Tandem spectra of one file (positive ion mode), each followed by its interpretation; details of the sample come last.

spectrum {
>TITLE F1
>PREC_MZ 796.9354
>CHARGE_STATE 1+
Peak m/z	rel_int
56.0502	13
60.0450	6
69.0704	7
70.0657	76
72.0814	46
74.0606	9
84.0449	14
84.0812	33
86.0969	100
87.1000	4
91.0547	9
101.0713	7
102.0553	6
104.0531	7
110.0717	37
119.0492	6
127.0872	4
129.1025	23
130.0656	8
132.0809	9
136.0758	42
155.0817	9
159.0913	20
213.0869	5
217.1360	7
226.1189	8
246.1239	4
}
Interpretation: By mass alone: 155.0817 C7H11N2O2+, 136.0758 C8H10NO+, 132.0809 C9H10N+, 130.0656 C9H8N+, 129.1025 C6H13N2O+, 110.0717 C5H8N3+, 102.0553 C4H8NO2+, 101.0713 C4H9N2O+, 91.0547 C7H7+, 86.0969 C5H12N+, 84.0812 C5H10N+, 84.0449 C4H6NO+, 74.0606 C3H8NO+, 72.0814 C4H10N+, 70.0657 C4H8N+, 69.0704 C5H9+. Often a marker: 136.0758 (tyrosine immonium), 110.0717 (histidine immonium), 86.0969 (leucine or isoleucine immonium); isomers are possible. Elutes at 708 s.

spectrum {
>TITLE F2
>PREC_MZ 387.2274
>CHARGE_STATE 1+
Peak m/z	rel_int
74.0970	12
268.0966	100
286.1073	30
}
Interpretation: Ion formula probably C22H31N2O4+. Much of the strong signal is not assigned to this ion. Elutes at 633 s.

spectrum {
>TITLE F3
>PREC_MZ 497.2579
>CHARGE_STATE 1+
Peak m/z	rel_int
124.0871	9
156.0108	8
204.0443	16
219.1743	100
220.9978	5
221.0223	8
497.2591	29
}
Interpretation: By mass alone: 124.0871 C6H10N3+. Candidate ion formulas, none certain: C27H37N4O3S+ (score 0.23, explains 84%). Elutes at 685 s.

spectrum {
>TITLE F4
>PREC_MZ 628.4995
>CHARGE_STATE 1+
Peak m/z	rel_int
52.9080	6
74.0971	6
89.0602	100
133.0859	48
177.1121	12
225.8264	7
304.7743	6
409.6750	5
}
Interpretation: [M+NH4]+ of C32H66O10; a weak lead is CCCCCCCCCCCCCCOCCOCCOCCOCCOCCOCCOCCOCCOCCO or something close to it. Estimated probability 0.64. Elutes at 728 s.
Chance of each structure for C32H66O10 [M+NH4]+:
CCCCCCCCCCCCCCOCCOCCOCCOCCOCCOCCOCCOCCOCCO: 0.64
not listed: 0.36
Peaks:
89.0602 C4H9O2+
133.0859 C6H13O3+
177.1121 C8H17O4+

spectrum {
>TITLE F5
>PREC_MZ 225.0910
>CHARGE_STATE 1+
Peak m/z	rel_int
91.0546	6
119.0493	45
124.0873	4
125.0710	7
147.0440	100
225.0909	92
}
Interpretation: [M+H]+ of C15H12O2; a weak lead is 4-Hydroxychalcone, O=C(C=Cc1ccc(O)cc1)c1ccccc1 or something close to it. Estimated probability 0.66. Elutes at 681 s.
Chance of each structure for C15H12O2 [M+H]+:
4-Hydroxychalcone, O=C(C=Cc1ccc(O)cc1)c1ccccc1: 0.11
3-methyl-3-phenyl-1-benzofuran-2-one, CC1(c2ccccc2)C(=O)Oc2ccccc21: 0.04
3-(3-hydroxyphenyl)-1-phenylprop-2-en-1-one, O=C(C=Cc1cccc(O)c1)c1ccccc1: 0.03
not listed: 0.82
Peaks:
91.0546 C7H7+
119.0493 C8H7O+
147.0440 C9H7O2+ loss of C6H6
225.0909 precursor

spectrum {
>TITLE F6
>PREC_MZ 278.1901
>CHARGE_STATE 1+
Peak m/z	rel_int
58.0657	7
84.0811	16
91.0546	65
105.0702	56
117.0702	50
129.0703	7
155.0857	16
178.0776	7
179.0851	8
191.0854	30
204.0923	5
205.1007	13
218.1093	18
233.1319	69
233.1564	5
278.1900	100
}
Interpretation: Composition C20H24N+; not identified further. Class: Dibenzocycloheptenes. Estimated probability 1.00. Elutes at 687 s.
Peaks:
58.0657 C3H8N+
84.0811 C5H10N+
91.0546 C7H7+
105.0702 C8H9+
117.0702 C9H9+
129.0703 C10H9+
155.0857 C12H11+
179.0851 C14H11+ loss of C6H13N
191.0854 C15H11+ loss of C5H13N
205.1007 C16H13+ loss of C4H11N
218.1093 C17H14+•
278.1900 precursor

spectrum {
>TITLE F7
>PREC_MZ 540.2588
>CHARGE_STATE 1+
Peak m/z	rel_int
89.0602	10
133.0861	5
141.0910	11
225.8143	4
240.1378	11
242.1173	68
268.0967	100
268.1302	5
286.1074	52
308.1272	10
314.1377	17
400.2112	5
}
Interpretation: By mass alone: 141.0910 C8H13O2+, 133.0861 C6H13O3+, 89.0602 C4H9O2+. Elutes at 706 s.

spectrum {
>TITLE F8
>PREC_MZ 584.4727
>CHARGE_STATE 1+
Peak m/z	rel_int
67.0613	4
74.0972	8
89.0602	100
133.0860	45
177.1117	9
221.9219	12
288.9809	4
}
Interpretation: [M+NH4]+ of C30H62O9; a weak lead is CCCCCCCCCCCCCCOCCOCCOCCOCCOCCOCCOCCOCCO or something close to it. Estimated probability 0.58. Elutes at 729 s.
Chance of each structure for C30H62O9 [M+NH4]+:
CCCCCCCCCCCCCCOCCOCCOCCOCCOCCOCCOCCOCCO: 0.58
not listed: 0.42
Peaks:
89.0602 C4H9O2+
133.0860 C6H13O3+
177.1117 C8H17O4+

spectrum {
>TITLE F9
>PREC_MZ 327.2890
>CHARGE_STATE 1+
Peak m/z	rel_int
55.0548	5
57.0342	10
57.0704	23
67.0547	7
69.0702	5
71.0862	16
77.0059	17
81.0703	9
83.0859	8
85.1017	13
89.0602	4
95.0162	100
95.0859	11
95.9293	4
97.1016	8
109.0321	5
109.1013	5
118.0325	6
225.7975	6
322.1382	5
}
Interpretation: By mass alone: 109.1013 C8H13+, 97.1016 C7H13+, 95.0859 C7H11+, 85.1017 C6H13+, 83.0859 C6H11+, 81.0703 C6H9+, 67.0547 C5H7+, 57.0704 C4H9+. Elutes at 701 s.

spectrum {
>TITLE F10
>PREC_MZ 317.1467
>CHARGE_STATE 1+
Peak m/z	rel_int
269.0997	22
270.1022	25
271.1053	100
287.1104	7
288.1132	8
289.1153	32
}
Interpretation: Mass differences fit C2H4 to 289.1153, C2H6O to 271.1053. Elutes at 639 s.

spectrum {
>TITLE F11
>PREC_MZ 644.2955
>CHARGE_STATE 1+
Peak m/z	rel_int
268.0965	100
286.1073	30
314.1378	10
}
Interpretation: Candidate ion formulas, none certain: C32H48NNaO9P+ (score 0.27, explains 76%). Elutes at 635 s.

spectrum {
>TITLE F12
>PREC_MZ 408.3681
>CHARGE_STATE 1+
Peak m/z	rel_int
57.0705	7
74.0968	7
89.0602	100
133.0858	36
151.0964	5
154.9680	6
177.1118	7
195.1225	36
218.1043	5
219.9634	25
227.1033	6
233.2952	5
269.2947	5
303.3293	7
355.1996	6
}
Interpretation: [M+NH4]+ of C22H46O5; a weak lead is 2-[2-[2-(2-tetradecoxyethoxy)ethoxy]ethoxy]ethanol, CCCCCCCCCCCCCCOCCOCCOCCOCCO or something close to it. Class: Organooxygen compounds. Estimated probability 0.51. Elutes at 733 s.
Chance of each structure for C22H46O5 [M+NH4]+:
2-[2-[2-(2-tetradecoxyethoxy)ethoxy]ethoxy]ethanol, CCCCCCCCCCCCCCOCCOCCOCCOCCO: 0.49
not listed: 0.51
Peaks:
57.0705 C4H9+
151.0964 C6H15O4+
195.1225 C8H19O5+

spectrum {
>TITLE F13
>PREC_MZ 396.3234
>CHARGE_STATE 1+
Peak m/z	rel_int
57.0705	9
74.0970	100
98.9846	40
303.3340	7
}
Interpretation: By mass alone: 74.0970 C4H12N+, 57.0705 C4H9+. Elutes at 724 s.

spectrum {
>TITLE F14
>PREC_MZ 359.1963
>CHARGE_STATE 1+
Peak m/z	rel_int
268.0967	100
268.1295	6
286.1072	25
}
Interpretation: Ion formula probably C20H27N2O4+. Much of the strong signal is not assigned to this ion. Elutes at 645 s.

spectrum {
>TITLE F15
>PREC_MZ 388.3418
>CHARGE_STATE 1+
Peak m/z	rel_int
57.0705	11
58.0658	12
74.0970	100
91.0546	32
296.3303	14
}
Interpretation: Ion formula probably C22H46NO4+. Estimated probability 0.87. Elutes at 731 s.
Peaks:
57.0705 C4H9+
58.0658 C3H8N+
74.0970 C4H12N+
91.0546 C7H7+

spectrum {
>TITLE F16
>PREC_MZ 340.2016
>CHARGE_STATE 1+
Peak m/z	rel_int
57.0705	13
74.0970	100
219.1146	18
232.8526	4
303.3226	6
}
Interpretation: Ion formula probably C20H26N3O2+. Estimated probability 0.54. Elutes at 619 s.
Peaks:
57.0705 C4H9+
74.0970 C4H12N+

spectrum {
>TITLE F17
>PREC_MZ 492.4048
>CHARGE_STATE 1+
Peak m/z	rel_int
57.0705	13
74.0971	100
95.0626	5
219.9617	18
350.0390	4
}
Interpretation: Ion formula probably C30H54NO4+. Estimated probability 0.51. Elutes at 739 s.
Peaks:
57.0705 C4H9+

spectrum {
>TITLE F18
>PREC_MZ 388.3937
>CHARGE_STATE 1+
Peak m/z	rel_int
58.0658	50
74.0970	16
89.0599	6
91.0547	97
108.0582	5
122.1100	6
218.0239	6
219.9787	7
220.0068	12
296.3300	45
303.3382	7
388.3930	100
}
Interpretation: By mass alone: 91.0547 C7H7+, 89.0599 C4H9O2+, 74.0970 C4H12N+. Often a marker: 91.0547 (benzyl or tropylium); isomers are possible. Elutes at 746 s.

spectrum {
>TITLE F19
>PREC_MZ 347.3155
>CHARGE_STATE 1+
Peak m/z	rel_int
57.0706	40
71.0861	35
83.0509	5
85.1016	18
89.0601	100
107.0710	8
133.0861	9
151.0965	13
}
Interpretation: Likely 2-[2-(2-tetradecoxyethoxy)ethoxy]ethanol, CCCCCCCCCCCCCCOCCOCCOCCO or a close isomer (C20H42O4, [M+H]+). Estimated probability 0.71. Elutes at 740 s.
Chance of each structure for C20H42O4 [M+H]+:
2-[2-(2-tetradecoxyethoxy)ethoxy]ethanol, CCCCCCCCCCCCCCOCCOCCOCCO: 0.71
not listed: 0.29
Peaks:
57.0706 C4H9+
71.0861 C5H11+
85.1016 C6H13+
107.0710 C4H11O3+
151.0965 C6H15O4+

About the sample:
Acquired on: Q Exactive HF
Preparation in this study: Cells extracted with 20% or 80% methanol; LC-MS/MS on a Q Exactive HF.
Sample metadata: run type: pooled QC
Title: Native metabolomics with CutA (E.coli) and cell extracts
